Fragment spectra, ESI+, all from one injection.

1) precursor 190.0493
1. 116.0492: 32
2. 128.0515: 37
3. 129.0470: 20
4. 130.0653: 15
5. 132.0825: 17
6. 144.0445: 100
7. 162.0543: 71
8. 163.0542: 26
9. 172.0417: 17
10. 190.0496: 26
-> The ion is C10H8NO3+. Much of the strong signal is not assigned to this ion. Retention 1.5 min.

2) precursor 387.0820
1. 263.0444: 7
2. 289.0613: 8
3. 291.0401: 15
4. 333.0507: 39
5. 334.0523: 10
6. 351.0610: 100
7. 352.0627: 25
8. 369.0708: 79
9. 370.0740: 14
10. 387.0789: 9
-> Ion C18H15N2O8+, likely [M+H]+ of C18H14N2O8; structure open. Retention 1.5 min.

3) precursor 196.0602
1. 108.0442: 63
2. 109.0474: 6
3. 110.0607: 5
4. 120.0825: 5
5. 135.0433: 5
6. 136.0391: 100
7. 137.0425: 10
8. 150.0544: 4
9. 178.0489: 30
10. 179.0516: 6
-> Main product ions: 178.0489 C9H8NO3+, 136.0391 C7H6NO2+, 110.0607 C6H8NO+, 108.0442 C6H6NO+. Likely N-Acetyl Mesalazine, CC(=O)Nc1ccc(O)c(C(=O)O)c1 (C9H9NO4, [M+H]+). Likely class: Benzene and substituted derivatives. Retention 1.5 min.
Possible structures for C9H9NO4 [M+H]+ (probability): N-Acetyl Mesalazine, CC(=O)Nc1ccc(O)c(C(=O)O)c1 0.83 | something else 0.17

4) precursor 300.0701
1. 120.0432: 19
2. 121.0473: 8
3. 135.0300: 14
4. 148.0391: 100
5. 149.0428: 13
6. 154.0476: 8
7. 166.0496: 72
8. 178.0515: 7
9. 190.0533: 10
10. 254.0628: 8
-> Assigned ions: 166.0496 C8H8NO3+, 148.0391 C8H6NO2+. Ion C12H14NO8+, likely [M+H]+ of C12H13NO8; structure open. Retention 1.5 min.
Possible structures for C12H13NO8 [M+H]+ (probability): 2-(4,5-dimethoxy-2-nitrophenyl)butanedioic acid, COc1cc(C(CC(=O)O)C(=O)O)c([N+](=O)[O-])cc1OC 0.38 | COc1cc(COCC(=O)C(=O)O)c([N+](=O)[O-])cc1OC (in silico) 0.05 | something else 0.57

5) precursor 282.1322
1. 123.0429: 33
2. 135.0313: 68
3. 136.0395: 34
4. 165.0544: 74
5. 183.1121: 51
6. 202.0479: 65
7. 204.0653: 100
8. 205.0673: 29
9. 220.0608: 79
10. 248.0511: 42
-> Fragment formulas: 220.0608 C11H10NO4+, 204.0653 C11H10NO3+, 165.0544 C9H9O3+. Best ion formula, uncertain: C14H20NO5+. Retention 1.5 min.

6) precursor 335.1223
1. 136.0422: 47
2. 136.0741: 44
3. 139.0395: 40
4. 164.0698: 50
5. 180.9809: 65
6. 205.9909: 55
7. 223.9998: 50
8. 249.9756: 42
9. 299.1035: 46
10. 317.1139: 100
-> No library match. Formula: undetermined. Mass differences fit H2O to 317.1139. Retention 1.5 min.

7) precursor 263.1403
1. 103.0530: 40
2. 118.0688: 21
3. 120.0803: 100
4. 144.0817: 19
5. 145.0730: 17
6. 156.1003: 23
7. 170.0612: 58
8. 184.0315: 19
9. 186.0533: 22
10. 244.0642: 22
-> Best ion formula, uncertain: C14H19N2O3+. This scan alone may not settle the call. Retention 1.5 min.

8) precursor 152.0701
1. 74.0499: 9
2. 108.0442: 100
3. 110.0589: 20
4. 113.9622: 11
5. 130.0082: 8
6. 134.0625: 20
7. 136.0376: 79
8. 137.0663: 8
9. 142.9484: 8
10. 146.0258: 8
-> Best ion formula, uncertain: C8H10NO2+. May be an in-source fragment. Retention 1.6 min.

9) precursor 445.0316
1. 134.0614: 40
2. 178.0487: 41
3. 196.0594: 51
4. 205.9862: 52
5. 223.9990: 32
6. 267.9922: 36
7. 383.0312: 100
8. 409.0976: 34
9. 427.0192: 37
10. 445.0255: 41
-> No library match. Formula candidates: C16H11F2N2O11+, score 0.47; C17H12F3N2O7S+, score 0.21. Mass differences fit H2O to 427.0192. Retention 1.6 min.

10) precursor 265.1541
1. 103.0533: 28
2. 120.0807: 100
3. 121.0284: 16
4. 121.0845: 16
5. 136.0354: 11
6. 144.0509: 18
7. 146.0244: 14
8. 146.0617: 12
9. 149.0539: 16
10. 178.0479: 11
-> Fragments: 178.0479 C9H8NO3+, 121.0284 C7H5O2+, 120.0807 C8H10N+, 103.0533 C8H7+. Ion C14H21N2O3+, likely [M+H]+ of C14H20N2O3; structure open. Likely class: Carboxylic acids and derivatives. Retention 1.7 min.

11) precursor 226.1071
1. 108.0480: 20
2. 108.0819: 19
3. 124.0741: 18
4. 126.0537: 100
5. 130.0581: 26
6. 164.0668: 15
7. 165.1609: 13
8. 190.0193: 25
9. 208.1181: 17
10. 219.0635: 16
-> Fragment formulas: 126.0537 C6H8NO2+, 124.0741 C7H10NO+. Best ion formula, uncertain: C11H16NO4+. Much of the strong signal is not assigned to this ion. Retention 1.8 min.

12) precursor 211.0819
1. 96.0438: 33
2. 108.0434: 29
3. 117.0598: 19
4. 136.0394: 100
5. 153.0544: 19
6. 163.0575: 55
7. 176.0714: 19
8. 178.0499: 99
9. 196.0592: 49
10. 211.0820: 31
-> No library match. Formula: undetermined. Retention 1.9 min.

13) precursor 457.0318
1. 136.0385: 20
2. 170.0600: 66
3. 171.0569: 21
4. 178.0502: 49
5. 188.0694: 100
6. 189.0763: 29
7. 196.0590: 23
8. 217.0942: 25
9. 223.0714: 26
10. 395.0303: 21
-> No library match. Formula: undetermined. Retention 1.9 min.

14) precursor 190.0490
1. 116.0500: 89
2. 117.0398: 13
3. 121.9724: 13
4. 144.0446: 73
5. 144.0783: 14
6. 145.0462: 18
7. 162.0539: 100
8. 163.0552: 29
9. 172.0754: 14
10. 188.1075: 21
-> Ion C10H8NO3+, likely [M+H]+ of C10H7NO3; structure open. Retention 2.0 min.

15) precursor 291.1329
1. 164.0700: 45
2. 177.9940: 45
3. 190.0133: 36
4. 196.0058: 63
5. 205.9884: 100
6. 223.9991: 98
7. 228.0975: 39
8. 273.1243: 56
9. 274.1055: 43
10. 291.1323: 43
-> Best ion formula, uncertain: C15H19N2O4+. Much of the strong signal is not assigned to this ion. Retention 2.0 min.

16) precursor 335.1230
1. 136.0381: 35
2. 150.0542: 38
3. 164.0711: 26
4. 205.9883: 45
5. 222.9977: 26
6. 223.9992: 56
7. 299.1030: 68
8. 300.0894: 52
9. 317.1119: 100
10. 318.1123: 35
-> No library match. Formula: undetermined. Mass differences fit H2O to 317.1119, 2 H2O to 299.1030. Retention 2.0 min.

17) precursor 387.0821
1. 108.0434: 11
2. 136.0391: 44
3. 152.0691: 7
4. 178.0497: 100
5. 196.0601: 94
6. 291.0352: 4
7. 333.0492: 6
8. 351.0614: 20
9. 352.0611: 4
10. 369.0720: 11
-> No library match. Formula: undetermined. Mass differences fit H2O to 369.0720, 2 H2O to 351.0614. Retention 2.0 min.

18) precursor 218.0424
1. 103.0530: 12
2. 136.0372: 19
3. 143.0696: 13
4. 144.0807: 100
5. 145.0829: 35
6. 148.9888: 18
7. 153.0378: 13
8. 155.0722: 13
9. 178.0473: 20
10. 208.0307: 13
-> The ion is C9H9NNaO4+. This ion alone may not settle the call. Much of the strong signal is not assigned to this ion. Retention 2.1 min.

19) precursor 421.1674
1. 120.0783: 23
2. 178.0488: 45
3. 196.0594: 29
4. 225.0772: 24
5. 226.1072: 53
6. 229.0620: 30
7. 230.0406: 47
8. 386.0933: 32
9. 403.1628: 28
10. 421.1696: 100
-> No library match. Formula: undetermined. Retention 2.1 min.

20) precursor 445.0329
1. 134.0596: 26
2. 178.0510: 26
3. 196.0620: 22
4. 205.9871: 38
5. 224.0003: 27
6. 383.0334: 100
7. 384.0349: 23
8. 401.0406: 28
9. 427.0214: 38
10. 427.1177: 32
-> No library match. Formula: undetermined. Mass differences fit H2O to 427.0214, CO2 to 401.0406. Retention 2.1 min.

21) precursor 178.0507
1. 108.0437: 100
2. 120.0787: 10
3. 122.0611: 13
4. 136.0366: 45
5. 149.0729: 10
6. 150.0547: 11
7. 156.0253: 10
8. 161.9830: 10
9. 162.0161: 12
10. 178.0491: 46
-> The ion is C9H8NO3+. This scan alone may not settle the call. Retention 2.1 min.

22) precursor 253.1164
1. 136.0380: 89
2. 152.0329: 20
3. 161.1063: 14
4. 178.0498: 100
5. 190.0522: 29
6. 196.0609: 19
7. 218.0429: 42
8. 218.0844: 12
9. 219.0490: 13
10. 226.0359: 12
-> Best ion formula, uncertain: C12H17N2O4+. Retention 2.2 min.

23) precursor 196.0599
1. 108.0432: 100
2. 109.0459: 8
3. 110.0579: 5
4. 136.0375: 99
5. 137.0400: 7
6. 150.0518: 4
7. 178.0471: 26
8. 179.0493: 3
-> Likely N-Acetyl Mesalazine, CC(=O)Nc1ccc(O)c(C(=O)O)c1 (C9H9NO4, [M+H]+). Likely class: Benzene and substituted derivatives. Retention 2.2 min.
Possible structures for C9H9NO4 [M+H]+ (probability): N-Acetyl Mesalazine, CC(=O)Nc1ccc(O)c(C(=O)O)c1 0.86 | something else 0.14

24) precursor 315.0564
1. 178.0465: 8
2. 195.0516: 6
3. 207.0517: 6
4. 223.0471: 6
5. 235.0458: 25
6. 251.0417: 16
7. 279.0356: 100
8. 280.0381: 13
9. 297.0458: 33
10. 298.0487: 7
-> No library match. Formula candidates: C10H11N4O8+, score 0.60. Top candidate: [M+H]+ of C10H10N4O8. Under C10H11N4O8+: assigned ions: 297.0458 C10H9N4O7+, 279.0356 C10H7N4O6+, 251.0417 C9H7N4O5+, 195.0516 C7H7N4O3+. Mass differences fit H2O to 297.0458, 2 H2O to 279.0356, CH2O2 + H2O to 251.0417. Retention 2.2 min.

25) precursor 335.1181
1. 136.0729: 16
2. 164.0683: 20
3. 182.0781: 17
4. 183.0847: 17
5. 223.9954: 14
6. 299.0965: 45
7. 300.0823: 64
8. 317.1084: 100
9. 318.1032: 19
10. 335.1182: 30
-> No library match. Formula: undetermined. Mass differences fit H2O to 317.1084, H2O + NH3 to 300.0823, 2 H2O to 299.0965. Retention 2.2 min.

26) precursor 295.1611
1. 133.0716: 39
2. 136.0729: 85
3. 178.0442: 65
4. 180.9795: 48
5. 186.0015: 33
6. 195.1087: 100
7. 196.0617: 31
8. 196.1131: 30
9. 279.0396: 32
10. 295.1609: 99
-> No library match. Formula: undetermined. Retention 2.2 min.

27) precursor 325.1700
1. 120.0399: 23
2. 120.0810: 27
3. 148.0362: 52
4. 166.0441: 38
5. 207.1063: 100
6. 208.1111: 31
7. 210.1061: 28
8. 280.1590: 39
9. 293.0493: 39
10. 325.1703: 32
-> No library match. Formula: undetermined. By mass alone: 120.0810 C8H10N+. Retention 2.3 min.

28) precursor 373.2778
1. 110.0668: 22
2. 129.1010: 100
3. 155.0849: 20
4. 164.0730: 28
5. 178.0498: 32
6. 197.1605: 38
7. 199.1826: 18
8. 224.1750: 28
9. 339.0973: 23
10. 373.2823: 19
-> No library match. Formula: undetermined. By mass alone: 155.0849 C12H11+. Retention 2.3 min.

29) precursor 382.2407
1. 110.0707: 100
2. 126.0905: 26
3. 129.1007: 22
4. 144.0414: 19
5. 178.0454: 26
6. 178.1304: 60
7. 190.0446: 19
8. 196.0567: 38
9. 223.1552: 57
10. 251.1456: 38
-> Best ion formula, uncertain: C18H32N5O4+. This scan alone may not settle the call. Retention 2.3 min.
Possible structures for C18H31N5O4 [M+H]+ (probability): CC(C)CC(NC(=O)C(CC(C)C)NC(=O)C(N)Cc1cnc[nH]1)C(=O)O 0.09 | CCC(C)C(NC(=O)C(NC(=O)C(N)Cc1cnc[nH]1)C(C)CC)C(=O)O 0.09 | CC(C)CC(N)C(=O)NC(Cc1cnc[nH]1)C(=O)NC(CC(C)C)C(=O)O 0.08 | CCC(C)C(NC(=O)C(N)Cc1cnc[nH]1)C(=O)NC(CC(C)C)C(=O)O 0.07 | CCC(C)C(NC(=O)C(Cc1cnc[nH]1)NC(=O)C(N)CC(C)C)C(=O)O 0.05 | something else 0.62

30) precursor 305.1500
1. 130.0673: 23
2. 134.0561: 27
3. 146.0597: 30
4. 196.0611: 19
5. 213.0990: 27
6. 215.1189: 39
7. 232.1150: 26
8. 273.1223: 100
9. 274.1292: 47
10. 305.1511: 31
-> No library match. Formula candidates: C16H21N2O4+, score 0.10. Mass differences fit CH4O to 273.1223. Retention 2.3 min.

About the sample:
Organism: Homo sapiens
Instrument: maXis
Study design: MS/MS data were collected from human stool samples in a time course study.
Material: stool
Method: maXis instrument, MS/MS
Project: Human Stool Study from Human Stool
